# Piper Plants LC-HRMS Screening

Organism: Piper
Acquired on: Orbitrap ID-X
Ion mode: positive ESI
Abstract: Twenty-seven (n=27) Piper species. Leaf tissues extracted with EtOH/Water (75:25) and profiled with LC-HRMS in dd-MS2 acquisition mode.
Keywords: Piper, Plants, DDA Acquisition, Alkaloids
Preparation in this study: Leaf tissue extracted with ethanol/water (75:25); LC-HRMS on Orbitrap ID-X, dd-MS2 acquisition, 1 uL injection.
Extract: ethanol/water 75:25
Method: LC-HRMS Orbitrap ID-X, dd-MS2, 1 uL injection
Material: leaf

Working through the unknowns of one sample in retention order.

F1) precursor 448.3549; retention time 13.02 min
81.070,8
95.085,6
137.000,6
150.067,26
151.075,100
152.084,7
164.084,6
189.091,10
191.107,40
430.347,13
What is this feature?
Tentative formulas, best first: C24H51NO4P+ 0.57; C26H46N3O3+ 0.11. If right, neutral C24H50NO4P, [M+H]+. Under C24H51NO4P+: fragment formulas: 137.000 C3H6O4P+, 95.085 C7H11+, 81.070 C6H9+. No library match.

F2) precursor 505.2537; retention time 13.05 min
69.070,6 C5H9+
83.085,7 C6H11+
98.060,16
170.979,7
175.112,6 C12H15O+
176.992,7 C3H7NaO5P+
195.003,100 C3H9NaO6P+
246.185,10
247.189,11
311.258,18 C19H35O3+
Identity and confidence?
Probably LPG 16:1, C22H43O9P, as [M+Na]+. Confidence 0.74.

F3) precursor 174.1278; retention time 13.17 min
57.070,15 C4H9+
91.054,20 C7H7+ (C5H9N lost)
106.065,23 C7H8N+ (C5H8 lost)
117.057,15 C8H7N+•
118.065,61 C8H8N+ (C4H8 lost)
132.081,100 C9H10N+ (C3H6 lost)
144.081,25 C10H10N+ (C2H6 lost)
145.088,19 C10H11N+•
159.104,26 C11H13N+•
174.128,33 precursor
Identity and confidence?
[M+H]+ of C12H15N, probably 2,2,4-Trimethyl-1,2-dihydroquinoline, CC1=CC(C)(C)Nc2ccccc21. Confidence 0.86.
Candidates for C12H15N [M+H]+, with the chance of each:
2,2,4-Trimethyl-1,2-dihydroquinoline, CC1=CC(C)(C)Nc2ccccc21: 86%
other: 14%

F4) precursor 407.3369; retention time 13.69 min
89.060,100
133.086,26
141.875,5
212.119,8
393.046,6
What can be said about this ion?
[M+H]+ of C22H46O6; probably Laureth-5, CCCCCCCCCCCCOCCOCCOCCOCCOCCO or a near isomer. Likely class: Organooxygen compounds. Confidence 0.81.
Candidates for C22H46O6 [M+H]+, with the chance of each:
Laureth-5, CCCCCCCCCCCCOCCOCCOCCOCCOCCO: 43%
CCCCCCOCCOCCOCCOCCOCCOCCCCCC: 12%
CCCCCCCOCCOCCOCCOCCOCCOCCCCC: 10%
CCCCCCCCCCC(C)OCCOCCOCCOCCOCCO: 3%
CCCCCCCCOCCOCCOCCOCCOCCOCCCC: 3%
other: 29%

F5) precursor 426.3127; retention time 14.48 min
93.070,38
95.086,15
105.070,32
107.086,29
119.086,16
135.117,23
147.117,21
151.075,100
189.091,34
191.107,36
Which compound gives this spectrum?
Low-mass fragments fit 151.075 C9H11O2+, 147.117 C11H15+, 135.117 C10H15+, 119.086 C9H11+, 107.086 C8H11+, 105.070 C8H9+, 95.086 C7H11+, 93.070 C7H9+. Tentative formulas, best first: C24H45NO3P+ 0.08. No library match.

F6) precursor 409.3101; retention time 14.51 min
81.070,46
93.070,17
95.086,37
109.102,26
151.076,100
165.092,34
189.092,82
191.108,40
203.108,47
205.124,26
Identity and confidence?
Low-mass fragments fit 109.102 C8H13+, 95.086 C7H11+, 93.070 C7H9+, 81.070 C6H9+. Formula: undetermined. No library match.

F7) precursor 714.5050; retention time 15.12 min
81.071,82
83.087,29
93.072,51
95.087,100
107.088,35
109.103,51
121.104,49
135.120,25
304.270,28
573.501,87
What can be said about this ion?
Best ion formula, uncertain: C39H73NO8P+. Much of the strong signal is not assigned to this ion.

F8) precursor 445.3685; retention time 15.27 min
69.070,13 C5H9+
81.070,6 C6H9+
83.085,7 C6H11+
149.096,8 C10H13O+
163.112,11 C11H15O+
165.091,100 C10H13O2+
177.091,8 C11H13O2+
191.107,9 C12H15O2+
203.107,5 C13H15O2+
205.122,10 C13H17O2+
Which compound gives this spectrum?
Likely formula C29H48O3 ([M+H]+, ion C29H49O3+). Likely class: Prenol lipids. Confidence 0.72.
Candidates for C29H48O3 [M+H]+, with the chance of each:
Cc1c(C)c2c(c(C)c1O)CC(=O)C(C)(CCCC(C)CCCC(C)CCCC(C)C)O2: 9%
Cc1c(C)c2c(c(C)c1O)CCC(C)(CCCC(C)CCCC(C)CCCC1(C)CO1)O2 (in silico): 7%
Cc1c(C)c2c(c(C)c1O)CCC(C)(CCCC(C)CCCC(C)CCC1OC1(C)C)O2 (in silico): 3%
other: 81%

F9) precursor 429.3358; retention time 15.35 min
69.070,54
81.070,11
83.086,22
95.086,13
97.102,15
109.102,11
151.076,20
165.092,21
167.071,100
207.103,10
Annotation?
Composition C28H45O3+; not identified further.

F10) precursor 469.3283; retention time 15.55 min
89.059,34
90.063,6
133.086,15
134.089,4
187.037,100 C9H8NaO3+
Best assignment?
Best ion formula, uncertain: C28H46NaO4+. This ion alone may not settle the call. Confidence 0.89.

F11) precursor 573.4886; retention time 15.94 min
81.070,99 C6H9+
83.085,45 C6H11+
93.070,36 C7H9+
95.085,100 C7H11+
97.101,36 C7H13+
109.101,49 C8H13+
121.101,35 C9H13+
135.117,40 C10H15+
149.132,33 C11H17+
261.221,42 C18H29O+
Annotation?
Best ion formula, uncertain: C37H65O4+. This scan alone may not settle the call. Confidence 0.68.

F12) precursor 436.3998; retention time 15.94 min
69.069,9 C5H9+
71.085,18 C5H11+
73.028,98 C3H5O2+
85.101,10 C6H13+
89.059,100
133.086,35
154.122,26 C9H16NO+
155.126,17
171.150,9
195.123,14 C8H19O5+
What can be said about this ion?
Best ion formula, uncertain: C24H54NO5+. Confidence 0.78.

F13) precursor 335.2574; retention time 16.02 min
67.054,87 C5H7+
79.054,49 C6H7+
81.070,100 C6H9+
91.055,24 C7H7+
93.070,55 C7H9+
95.086,91 C7H11+
107.086,32 C8H11+
109.102,49 C8H13+
121.102,33 C9H13+
135.118,26
Annotation?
A weak lead: MG 18:3, C21H36O4, [M+H-H2O]+. Confidence 0.68.

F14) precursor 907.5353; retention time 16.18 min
525.223,6 C31H34NaO6+
526.228,12
527.231,7
553.220,40 C33H30N4NaO3+
554.223,100
555.226,88
Best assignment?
Best ion formula, uncertain: C55H72N4NaO6+. Confidence 0.51.
Candidates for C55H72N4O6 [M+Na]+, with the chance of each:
Pheophytin-b, C=Cc1c(C)c2cc3nc(c4c5[nH]c(cc6nc(cc1[nH]2)C(C=O)=C6CC)c(C)c5C(=O)C4C(=O)OC)C(CCC(=O)OCC=C(C)CCCC(C)CCCC(C)CCCC(C)C)C3C: 12%
other: 88%

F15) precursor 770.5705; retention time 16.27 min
95.085,99 C7H11+
109.101,53 C8H13+
121.101,43 C9H13+
183.042,49 C5H12O5P+
260.238,100 C18H30N+
261.241,79
313.274,88 C19H37O3+
335.259,47 C21H35O3+
337.274,74 C21H37O3+
599.504,69
What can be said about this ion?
Best ion formula, uncertain: C43H81NO8P+. Likely class: Glycerophospholipids. Confidence 0.83.

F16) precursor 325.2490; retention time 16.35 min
67.054,11 C5H7+
69.069,3
81.069,2
93.069,2
95.085,4
109.101,20 C8H13+
119.086,4
137.096,6 C9H13O+
154.123,100 C9H16NO+
171.149,19 C9H19N2O+
Annotation?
Likely formula C18H32N2O3 ([M+H]+, ion C18H33N2O3+). Confidence 0.86.

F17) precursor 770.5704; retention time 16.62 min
93.069,17 C7H9+
95.085,54 C7H11+
109.101,30 C8H13+
121.101,21 C9H13+
123.116,20 C9H15+
183.041,30 C5H12O5P+
263.237,29 C18H31O+
311.258,60 C19H35O3+
337.273,100 C21H37O3+
599.503,59 C39H67O4+
What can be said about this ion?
Likely formula C43H77O8P ([M+NH4]+, ion C43H81NO8P+). Confidence 0.82.
Candidates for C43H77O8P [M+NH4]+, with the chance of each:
CCCCCC=CCC=CCCCCCCCCCC(=O)OC(COC(=O)CCCCCCCC=CCC=CCCCCC)COP(=O)(O)OCC: 7%
CCCCCC=CCC=CCCCCCCCC(=O)OCC(COP(=O)(O)OCCCC)OC(=O)CCCCCCCC=CCC=CCCCCC (in silico): 3%
other: 90%

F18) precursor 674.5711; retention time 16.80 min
83.085,11 C6H11+
89.059,8
95.085,9 C7H11+
151.075,9 C9H11O2+
167.070,100 C9H11O3+
193.086,8 C11H13O3+
201.185,9 C12H25O2+
205.086,9 C12H13O3+
207.102,12 C12H15O3+
429.337,8
Best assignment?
Best ion formula, uncertain: C42H76NO5+. Confidence 0.69.

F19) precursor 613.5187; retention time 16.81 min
81.070,12 C6H9+
95.085,16 C7H11+
109.101,8 C8H13+
151.075,100 C9H11O2+
177.091,44 C11H13O2+
189.091,20 C12H13O2+
191.106,75 C12H15O2+
205.122,31 C13H17O2+
217.122,9 C14H17O2+
335.181,11
Annotation?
Best ion formula, uncertain: C40H69O4+. Confidence 0.79.

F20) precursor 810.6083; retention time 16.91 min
95.085,40 C7H11+
109.101,30 C8H13+
121.101,28 C9H13+
123.117,17 C9H15+
135.117,25 C10H15+
149.133,17 C11H17+
167.070,23 C9H11O3+
261.222,27 C18H29O+
335.258,69 C21H35O3+
353.305,100 C22H41O3+
Identity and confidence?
Best ion formula, uncertain: C44H85NNaO10+. This ion alone may not settle the call. Confidence 0.60.

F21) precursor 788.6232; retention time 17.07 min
95.085,27 C7H11+
262.253,100 C18H32N+
280.264,80 C18H34NO+
298.274,38 C18H36NO2+
313.274,45 C19H37O3+
314.277,46
315.280,29
337.274,29 C21H37O3+
338.277,32
608.562,37 C38H74NO4+
What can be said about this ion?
Probably HexCer 38:1;O4, C44H85NO10, as [M+H]+. Confidence 0.72.

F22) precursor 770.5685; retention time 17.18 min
93.070,29 C7H9+
95.086,92 C7H11+
109.102,53 C8H13+
121.102,28 C9H13+
123.117,24 C9H15+
147.117,23 C11H15+
183.043,50
263.238,41
337.276,62 C24H35N+•
599.508,100
Identity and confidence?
Best ion formula, uncertain: C43H81NO8P+. Confidence 0.83.

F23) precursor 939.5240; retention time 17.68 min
313.274,23 C19H37O3+
314.278,13
341.305,20 C21H41O3+
342.309,12
463.250,12 C32H33NO2+•
491.245,33
517.224,17
529.221,14
535.234,100
580.539,14
What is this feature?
Best ion formula, uncertain: C55H72N4NaO8+. This ion alone may not settle the call. Confidence 0.73.

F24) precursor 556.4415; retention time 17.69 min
76.024,5
89.059,100 C4H9O2+
90.063,21
133.086,37 C6H13O3+
134.089,14
146.151,6
177.112,7 C8H17O4+
268.060,5
447.726,6
552.545,6
What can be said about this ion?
Tentatively Octaethylene glycol monododecyl ether, CCCCCCCCCCCCOCCOCCOCCOCCOCCOCCOCCOCCO or a related isomer (C28H58O9, [M+NH4]+). Confidence 0.51.
Candidates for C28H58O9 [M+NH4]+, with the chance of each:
Octaethylene glycol monododecyl ether, CCCCCCCCCCCCOCCOCCOCCOCCOCCOCCOCCOCCO: 41%
other: 59%

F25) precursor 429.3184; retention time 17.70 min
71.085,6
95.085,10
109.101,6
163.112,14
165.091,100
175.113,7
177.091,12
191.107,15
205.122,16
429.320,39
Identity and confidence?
Low-mass fragments fit 165.091 C10H13O2+, 163.112 C11H15O+, 109.101 C8H13+, 95.085 C7H11+, 71.085 C5H11+. Tentative formulas, best first: C22H46NaO6+ 0.24. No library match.

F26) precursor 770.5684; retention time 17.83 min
95.085,7 C7H11+
108.080,6
121.101,7 C9H13+
250.253,12 C17H32N+
251.256,7
262.253,100 C18H32N+
263.256,73
280.263,9 C18H34NO+
281.267,6
600.508,9
Which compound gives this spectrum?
Best ion formula, uncertain: C43H81NO8P+. Confidence 0.76.

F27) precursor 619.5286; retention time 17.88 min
81.070,63 C6H9+
93.070,28 C7H9+
95.085,79 C7H11+
107.085,28 C8H11+
109.101,45 C8H13+
121.101,35 C9H13+
135.117,33 C10H15+
261.222,76
335.259,43
341.306,100
Annotation?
Composition C39H71O5+; not identified further. Confidence 1.00.

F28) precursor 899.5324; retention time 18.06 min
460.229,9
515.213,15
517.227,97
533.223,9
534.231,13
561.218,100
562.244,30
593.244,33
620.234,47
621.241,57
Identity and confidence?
Best ion formula, uncertain: C55H71N4O7+. This ion alone may not settle the call.

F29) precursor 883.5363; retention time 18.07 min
473.195,4
499.211,21
517.222,11 C32H29N4O3+
527.208,4 C33H27N4O3+
529.223,23 C33H29N4O3+
545.217,100 C33H29N4O4+
555.199,8
573.211,25 C34H29N4O5+
578.909,4
605.238,19 C35H33N4O6+
What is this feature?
Tentatively C=CC1=C(C=O)c2cc3[nH]c(cc4nc(c5c6[nH]c(cc1n2)c(C)c6C(=O)C5C(=O)OC)C(CCC(=O)OCC=C(C)CCCC(C)CCCC(C)CCCC(C)C)C4C)c(C)c3C=C or a related isomer (C55H70N4O6, [M+H]+). Likely class: Tetrapyrroles and derivatives. Confidence 0.58.
Candidates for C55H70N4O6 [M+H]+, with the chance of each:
C=CC1=C(C=O)c2cc3[nH]c(cc4nc(c5c6[nH]c(cc1n2)c(C)c6C(=O)C5C(=O)OC)C(CCC(=O)OCC=C(C)CCCC(C)CCCC(C)CCCC(C)C)C4C)c(C)c3C=C: 58%
other: 42%

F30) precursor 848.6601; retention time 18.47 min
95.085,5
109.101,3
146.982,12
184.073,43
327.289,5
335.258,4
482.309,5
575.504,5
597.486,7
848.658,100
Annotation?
Low-mass fragments fit 109.101 C8H13+, 95.085 C7H11+. Formula: undetermined. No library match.
